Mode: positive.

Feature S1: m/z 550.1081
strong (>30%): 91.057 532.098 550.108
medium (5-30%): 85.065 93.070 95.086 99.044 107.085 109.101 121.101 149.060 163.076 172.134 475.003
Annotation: Mass differences fit H2O to 532.098. Formula candidates: C17H28NO17S+ 0.53. If C17H28NO17S+: fragment formulas: 532.098 C17H26NO16S+, 172.134 C9H18NO2+, 163.076 C10H11O2+, 149.060 C9H9O2+, 109.101 C8H13+, 107.085 C8H11+, 99.044 C5H7O2+, 95.086 C7H11+, 93.070 C7H9+, 91.057 C4H11S+, 85.065 C5H9O+. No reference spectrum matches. Retention time: 588 s.

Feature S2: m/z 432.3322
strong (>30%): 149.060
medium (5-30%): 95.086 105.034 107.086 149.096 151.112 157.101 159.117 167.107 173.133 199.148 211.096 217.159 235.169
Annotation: Best ion formula, uncertain: C23H46NO6+. This ion alone may not settle the call. Retention time: 597 s.
Peak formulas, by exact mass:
  95.086: C7H11+
  105.034: C7H5O+
  107.086: C8H11+
  149.060: C9H9O2+
  149.096: C10H13O+
  151.112: C10H15O+
  157.101: C12H13+
  159.117: C12H15+
  167.107: C10H15O2+
  173.133: C13H17+
  199.148: C15H19+
  211.096: C11H15O4+
  217.159: C15H21O+
  235.169: C15H23O2+ (loss of C8H23NO4)

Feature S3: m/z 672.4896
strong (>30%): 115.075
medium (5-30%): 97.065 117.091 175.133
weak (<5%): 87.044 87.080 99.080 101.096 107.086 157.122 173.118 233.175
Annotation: Ion C33H70NO12+, likely [M+NH4]+ of C33H66O12; structure open. Retention time: 592 s.
Peak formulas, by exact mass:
  87.044: C4H7O2+
  97.065: C6H9O+
  115.075: C6H11O2+
  117.091: C6H13O2+
  175.133: C9H19O3+
  233.175: C12H25O4+
Possible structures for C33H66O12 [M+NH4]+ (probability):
  CC(O)COC(C)COC(C)COC(C)COC(C)COC(C)COC(C)COC(C)COC(C)COC(C)COCC1CO1 (in silico): 13%
  none of these: 87%

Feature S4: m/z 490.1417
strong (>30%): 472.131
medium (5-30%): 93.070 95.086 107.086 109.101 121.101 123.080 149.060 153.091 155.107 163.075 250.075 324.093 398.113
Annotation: Mass differences fit H2O to 472.131. Small ions: 155.107 C9H15O2+, 153.091 C9H13O2+, 123.080 C8H11O+, 109.101 C8H13+, 107.086 C8H11+, 95.086 C7H11+, 93.070 C7H9+. No formula scored well. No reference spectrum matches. Retention time: 589 s.

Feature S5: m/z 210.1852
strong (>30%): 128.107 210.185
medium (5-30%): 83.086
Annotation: Ion C13H24NO+, likely [M+H]+ of C13H23NO; structure open. Retention time: 591 s.
Peak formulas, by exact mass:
  83.086: C6H11+ (loss of C7H13NO)
  128.107: C7H14NO+ (loss of C6H10)
  210.185: C13H24NO+ (precursor)
Possible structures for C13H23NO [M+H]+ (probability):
  N,N-dicyclohexylformamide, O=CN(C1CCCCC1)C1CCCCC1: 40%
  N-cyclohexylcyclohexanecarboxamide, O=C(NC1CCCCC1)C1CCCCC1: 7%
  none of these: 53%

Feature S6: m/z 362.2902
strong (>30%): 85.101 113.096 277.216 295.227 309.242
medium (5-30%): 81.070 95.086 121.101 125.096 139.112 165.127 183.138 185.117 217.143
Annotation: A weak lead: FA 18:1;O3 methyl ester, C19H36O5, [M+NH4]+. Retention time: 583 s.
Peak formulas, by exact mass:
  81.070: C6H9+
  85.101: C6H13+
  95.086: C7H11+
  113.096: C7H13O+
  125.096: C8H13O+
  139.112: C9H15O+
  165.127: C11H17O+ (loss of C8H23NO4)
  183.138: C11H19O2+ (loss of C8H21NO3)
  185.117: C10H17O3+ (loss of C9H23NO2)
  217.143: C11H21O4+ (loss of C8H19NO)
  277.216: C18H29O2+ (loss of CH11NO3)
  295.227: C18H31O3+ (loss of CH9NO2)
  309.242: C19H33O3+ (loss of 2 H2O + NH3)

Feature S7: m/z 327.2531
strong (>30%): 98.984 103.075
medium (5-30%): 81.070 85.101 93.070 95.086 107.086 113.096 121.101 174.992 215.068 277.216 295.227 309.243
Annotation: Ion C19H35O4+, likely [M+H]+ of C19H34O4; structure open. Retention time: 583 s.
Peak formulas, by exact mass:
  81.070: C6H9+
  85.101: C6H13+
  93.070: C7H9+
  95.086: C7H11+
  103.075: C5H11O2+
  107.086: C8H11+
  113.096: C7H13O+
  277.216: C18H29O2+ (loss of CH6O2)
  295.227: C18H31O3+ (loss of CH4O)
  309.243: C19H33O3+ (loss of H2O)

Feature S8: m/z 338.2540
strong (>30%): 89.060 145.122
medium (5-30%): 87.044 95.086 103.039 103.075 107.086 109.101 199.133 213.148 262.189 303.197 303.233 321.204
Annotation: Ion C16H36NO6+, likely [M+NH4]+ of C16H32O6; structure open. Retention time: 597 s.
Peak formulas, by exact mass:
  87.044: C4H7O2+
  89.060: C4H9O2+
  95.086: C7H11+
  103.039: C4H7O3+
  103.075: C5H11O2+
  107.086: C8H11+
  109.101: C8H13+
  145.122: C8H17O2+ (loss of C8H19NO4)

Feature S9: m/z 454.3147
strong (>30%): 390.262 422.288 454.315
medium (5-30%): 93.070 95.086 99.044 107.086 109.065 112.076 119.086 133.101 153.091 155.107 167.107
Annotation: Best ion formula, uncertain: C25H44NO6+. This scan alone may not settle the call. Retention time: 588 s.

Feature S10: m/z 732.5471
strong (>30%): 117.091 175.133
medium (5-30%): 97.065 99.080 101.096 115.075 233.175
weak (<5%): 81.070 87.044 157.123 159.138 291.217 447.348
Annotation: Likely PPG (12), CC(O)COC(C)COC(C)COC(C)COC(C)COC(C)COC(C)COC(C)COC(C)COC(C)COC(C)COC(C)CO (C36H74O13, [M+NH4]+). Retention time: 598 s.
Peak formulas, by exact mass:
  97.065: C6H9O+
  99.080: C6H11O+
  101.096: C6H13O+
  115.075: C6H11O2+
  117.091: C6H13O2+
  175.133: C9H19O3+
  233.175: C12H25O4+
Possible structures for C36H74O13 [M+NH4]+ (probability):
  PPG (12), CC(O)COC(C)COC(C)COC(C)COC(C)COC(C)COC(C)COC(C)COC(C)COC(C)COC(C)COC(C)CO: 89%
  none of these: 11%

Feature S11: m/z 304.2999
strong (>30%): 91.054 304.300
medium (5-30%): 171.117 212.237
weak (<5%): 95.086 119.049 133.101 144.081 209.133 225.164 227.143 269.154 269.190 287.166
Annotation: Ion formula C21H38N+; adduct and structure open. This scan alone may not settle the call. Retention time: 593 s.
Peak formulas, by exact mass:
  91.054: C7H7+
  95.086: C7H11+
  133.101: C10H13+ (loss of C11H25N)
  212.237: C14H30N+ (loss of C7H8)
  304.300: C21H38N+ (precursor)

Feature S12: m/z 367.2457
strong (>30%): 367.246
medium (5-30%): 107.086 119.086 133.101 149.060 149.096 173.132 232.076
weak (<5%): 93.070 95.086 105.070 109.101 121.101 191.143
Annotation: Ion C19H36NaO5+, likely [M+Na]+ of C19H36O5; structure open. This ion alone may not settle the call. Retention time: 583 s.
Peak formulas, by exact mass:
  93.070: C7H9+
  95.086: C7H11+
  105.070: C8H9+
  107.086: C8H11+
  109.101: C8H13+
  119.086: C9H11+
  133.101: C10H13+
  149.060: C9H9O2+
  149.096: C10H13O+
  173.132: C13H17+ (loss of C6H19NaO5)
  191.143: C13H19O+ (loss of C6H17NaO4)
  367.246: C19H36NaO5+ (precursor)

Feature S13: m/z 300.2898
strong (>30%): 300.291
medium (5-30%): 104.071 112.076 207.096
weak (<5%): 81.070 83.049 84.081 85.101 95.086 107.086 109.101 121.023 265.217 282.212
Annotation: Ion C18H38NO2+, likely [M+H]+ of C18H37NO2; structure open. Retention time: 593 s.
Peak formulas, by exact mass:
  81.070: C6H9+
  83.049: C5H7O+
  84.081: C5H10N+
  85.101: C6H13+
  95.086: C7H11+
  104.071: C4H10NO2+ (loss of C14H28)
  107.086: C8H11+ (loss of C10H27NO2)
  109.101: C8H13+ (loss of C10H25NO2)
  112.076: C6H10NO+ (loss of C12H28O)
  300.291: C18H38NO2+ (precursor)

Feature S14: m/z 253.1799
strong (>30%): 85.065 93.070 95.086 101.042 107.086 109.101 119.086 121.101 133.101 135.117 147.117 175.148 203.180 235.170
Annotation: Ion formula C15H25O3+; adduct and structure open. Retention time: 587 s.
Peak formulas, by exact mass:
  85.065: C5H9O+ (loss of C10H16O2)
  93.070: C7H9+ (loss of C8H16O3)
  95.086: C7H11+ (loss of C8H14O3)
  107.086: C8H11+ (loss of C7H14O3)
  109.101: C8H13+ (loss of C7H12O3)
  119.086: C9H11+ (loss of C6H14O3)
  133.101: C10H13+ (loss of C5H12O3)
  135.117: C10H15+ (loss of C5H10O3)
  147.117: C11H15+ (loss of C4H10O3)
  175.148: C13H19+ (loss of C2H6O3)
  235.170: C15H23O2+ (loss of H2O)

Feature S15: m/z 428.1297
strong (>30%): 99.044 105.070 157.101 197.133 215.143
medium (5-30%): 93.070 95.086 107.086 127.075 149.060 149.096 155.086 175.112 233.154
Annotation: Formula candidates: C17H22N3O10+ 0.85. If right, neutral C17H21N3O10, [M+H]+. If C17H22N3O10+: fragment formulas: 233.154 C15H21O2+, 215.143 C15H19O+, 197.133 C15H17+, 175.112 C12H15O+, 157.101 C12H13+, 155.086 C12H11+, 149.096 C10H13O+, 149.060 C9H9O2+, 127.075 C7H11O2+, 107.086 C8H11+, 105.070 C8H9+, 99.044 C5H7O2+, 95.086 C7H11+, 93.070 C7H9+. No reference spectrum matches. Retention time: 595 s.

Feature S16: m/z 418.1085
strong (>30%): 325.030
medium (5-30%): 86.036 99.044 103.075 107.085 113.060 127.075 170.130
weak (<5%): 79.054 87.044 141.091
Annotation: Small ions: 127.075 C7H11O2+, 113.060 C6H9O2+, 107.085 C8H11+, 103.075 C5H11O2+, 99.044 C5H7O2+. Formula candidates: C15H20N3O11+ 0.08. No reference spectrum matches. Retention time: 583 s.

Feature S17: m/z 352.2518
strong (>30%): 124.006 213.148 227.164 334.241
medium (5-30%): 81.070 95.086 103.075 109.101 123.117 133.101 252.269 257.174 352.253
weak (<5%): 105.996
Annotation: Ion C17H38NO4S+, likely [M+H]+ of C17H37NO4S; structure open. Much of the strong signal is not assigned to this ion. Retention time: 592 s.

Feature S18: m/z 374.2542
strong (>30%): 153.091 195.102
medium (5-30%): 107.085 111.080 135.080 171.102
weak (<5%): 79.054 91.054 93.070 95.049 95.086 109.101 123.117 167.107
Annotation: Ion C19H36NO6+, likely [M+NH4]+ of C19H32O6; structure open. Retention time: 597 s.
Peak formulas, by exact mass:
  107.085: C8H11+
  109.101: C8H13+
  111.080: C7H11O+
  135.080: C9H11O+
  153.091: C9H13O2+
  171.102: C9H15O3+
  195.102: C11H15O3+ (loss of C8H21NO3)

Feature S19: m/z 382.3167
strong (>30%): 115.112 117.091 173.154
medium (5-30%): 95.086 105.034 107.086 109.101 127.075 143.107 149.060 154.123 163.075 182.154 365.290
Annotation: Mass differences fit NH3 to 365.290. Small ions: 173.154 C10H21O2+, 154.123 C9H16NO+, 143.107 C8H15O2+, 127.075 C7H11O2+, 117.091 C6H13O2+, 115.112 C7H15O+, 109.101 C8H13+, 107.086 C8H11+, 95.086 C7H11+. No formula scored well. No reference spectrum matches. Retention time: 586 s.

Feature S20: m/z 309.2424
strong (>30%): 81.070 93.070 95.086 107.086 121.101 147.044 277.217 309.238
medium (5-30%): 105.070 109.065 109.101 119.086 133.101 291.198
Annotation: Ion formula C19H33O3+; adduct and structure open. Retention time: 584 s.
Peak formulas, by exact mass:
  81.070: C6H9+
  93.070: C7H9+
  95.086: C7H11+
  105.070: C8H9+
  107.086: C8H11+
  109.065: C7H9O+
  109.101: C8H13+
  119.086: C9H11+ (loss of C10H22O3)
  133.101: C10H13+ (loss of C9H20O3)
  277.217: C18H29O2+ (loss of CH4O)

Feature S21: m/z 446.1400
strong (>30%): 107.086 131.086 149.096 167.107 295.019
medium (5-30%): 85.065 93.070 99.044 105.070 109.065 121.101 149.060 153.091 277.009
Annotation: Small ions: 167.107 C10H15O2+, 153.091 C9H13O2+, 149.096 C10H13O+, 131.086 C10H11+, 109.065 C7H9O+, 107.086 C8H11+, 105.070 C8H9+, 99.044 C5H7O2+, 93.070 C7H9+, 85.065 C5H9O+. Formula candidates: C17H24N3O11+ 0.42. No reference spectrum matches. Retention time: 584 s.

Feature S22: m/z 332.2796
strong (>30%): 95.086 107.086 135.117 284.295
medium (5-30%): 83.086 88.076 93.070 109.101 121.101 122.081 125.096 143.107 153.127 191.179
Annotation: Best ion formula, uncertain: C18H38NO4+. Retention time: 585 s.
Peak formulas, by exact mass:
  83.086: C6H11+
  93.070: C7H9+
  95.086: C7H11+
  107.086: C8H11+
  109.101: C8H13+
  125.096: C8H13O+
  135.117: C10H15+ (loss of C8H23NO4)
  143.107: C8H15O2+ (loss of C10H23NO2)
  153.127: C10H17O+ (loss of C8H21NO3)

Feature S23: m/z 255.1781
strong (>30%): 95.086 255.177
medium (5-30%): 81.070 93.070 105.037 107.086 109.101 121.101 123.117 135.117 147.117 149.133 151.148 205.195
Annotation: Best ion formula, uncertain: C15H27OS+. Retention time: 595 s.
Peak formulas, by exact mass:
  81.070: C6H9+ (loss of C9H18OS)
  93.070: C7H9+ (loss of C8H18OS)
  95.086: C7H11+ (loss of C8H16OS)
  105.037: C4H9OS+ (loss of C11H18)
  107.086: C8H11+ (loss of C7H16OS)
  109.101: C8H13+ (loss of C7H14OS)
  123.117: C9H15+ (loss of C6H12OS)
  135.117: C10H15+ (loss of C5H12OS)
  147.117: C11H15+ (loss of C4H12OS)
  149.133: C11H17+ (loss of C4H10OS)
  151.148: C11H19+ (loss of C4H8OS)
  205.195: C15H25+ (loss of H2OS)
  255.177: C15H27OS+ (precursor)

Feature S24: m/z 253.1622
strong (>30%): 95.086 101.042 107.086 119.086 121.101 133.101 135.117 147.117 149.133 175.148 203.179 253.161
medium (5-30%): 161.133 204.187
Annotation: Best ion formula, uncertain: C15H25OS+. This scan alone may not settle the call. Retention time: 590 s.
Peak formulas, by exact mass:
  95.086: C7H11+ (loss of C8H14OS)
  101.042: C5H9S+ (loss of C10H16O)
  107.086: C8H11+ (loss of C7H14OS)
  119.086: C9H11+ (loss of C6H14OS)
  133.101: C10H13+ (loss of C5H12OS)
  135.117: C10H15+ (loss of C5H10OS)
  147.117: C11H15+ (loss of C4H10OS)
  149.133: C11H17+ (loss of C4H8OS)
  161.133: C12H17+ (loss of C3H8OS)
  175.148: C13H19+ (loss of C2H6OS)
  203.179: C15H23+ (loss of H2OS)
  204.187: C15H24+•
  253.161: C15H25OS+ (precursor)

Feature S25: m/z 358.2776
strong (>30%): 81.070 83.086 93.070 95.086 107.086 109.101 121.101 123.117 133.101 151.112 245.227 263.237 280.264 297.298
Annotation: Small ions: 151.112 C10H15O+, 133.101 C10H13+, 123.117 C9H15+, 109.101 C8H13+, 107.086 C8H11+, 95.086 C7H11+, 93.070 C7H9+, 83.086 C6H11+, 81.070 C6H9+. No formula scored well. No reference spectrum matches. Retention time: 596 s.

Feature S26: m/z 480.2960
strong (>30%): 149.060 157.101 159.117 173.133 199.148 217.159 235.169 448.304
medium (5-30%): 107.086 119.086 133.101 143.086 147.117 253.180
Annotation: Ion C26H42NO7+, likely [M+NH4]+ of C26H38O7; structure open. Likely class: Prenol lipids. Retention time: 597 s.
Peak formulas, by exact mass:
  107.086: C8H11+
  119.086: C9H11+
  133.101: C10H13+
  143.086: C11H11+
  147.117: C11H15+
  149.060: C9H9O2+
  157.101: C12H13+
  159.117: C12H15+
  173.133: C13H17+
  199.148: C15H19+
  217.159: C15H21O+
  235.169: C15H23O2+
  253.180: C15H25O3+

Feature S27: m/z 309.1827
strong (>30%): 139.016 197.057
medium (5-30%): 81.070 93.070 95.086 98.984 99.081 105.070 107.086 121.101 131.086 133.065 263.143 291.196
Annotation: Best ion formula, uncertain: C14H30O5P+. Retention time: 598 s.
Peak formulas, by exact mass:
  81.070: C6H9+
  93.070: C7H9+
  95.086: C7H11+
  98.984: H4O4P+
  99.081: C6H11O+
  105.070: C8H9+
  107.086: C8H11+
  131.086: C10H11+ (loss of C4H19O5P)
  133.065: C9H9O+ (loss of C5H21O4P)
  139.016: C3H8O4P+ (loss of C11H22O)
  197.057: C6H14O5P+ (loss of C8H16)

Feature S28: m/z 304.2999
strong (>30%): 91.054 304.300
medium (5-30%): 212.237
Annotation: Benzododecinium, CCCCCCCCCCCC[N+](C)(C)Cc1ccccc1 or a close isomer (C21H38N, [M]+). Likely class: Benzene and substituted derivatives. Retention time: 587 s.
Peak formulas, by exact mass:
  91.054: C7H7+
  212.237: C14H30N+ (loss of C7H8)
  304.300: C21H38N+ (precursor)
Possible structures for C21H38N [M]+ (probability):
  Benzododecinium, CCCCCCCCCCCC[N+](C)(C)Cc1ccccc1: 97%
  none of these: 3%

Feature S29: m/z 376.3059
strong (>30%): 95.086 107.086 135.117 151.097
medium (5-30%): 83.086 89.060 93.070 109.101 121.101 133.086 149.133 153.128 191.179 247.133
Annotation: Ion C20H42NO5+, likely [M+NH4]+ of C20H38O5; structure open. Retention time: 589 s.
Peak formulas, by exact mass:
  83.086: C6H11+
  93.070: C7H9+
  95.086: C7H11+
  107.086: C8H11+
  109.101: C8H13+
  135.117: C10H15+
  149.133: C11H17+
  151.097: C6H15O4+
  153.128: C10H17O+
  191.179: C14H23+ (loss of C6H19NO5)

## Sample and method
Source given for the study: environmental samples
Mass spectrometer: Q Exactive
Study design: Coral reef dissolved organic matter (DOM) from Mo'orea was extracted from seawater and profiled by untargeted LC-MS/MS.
Setting: coral reef, Mo'orea
Material: seawater DOM (PPL extract)
Method: Q Exactive LC-MS/MS, PPL extract
Title: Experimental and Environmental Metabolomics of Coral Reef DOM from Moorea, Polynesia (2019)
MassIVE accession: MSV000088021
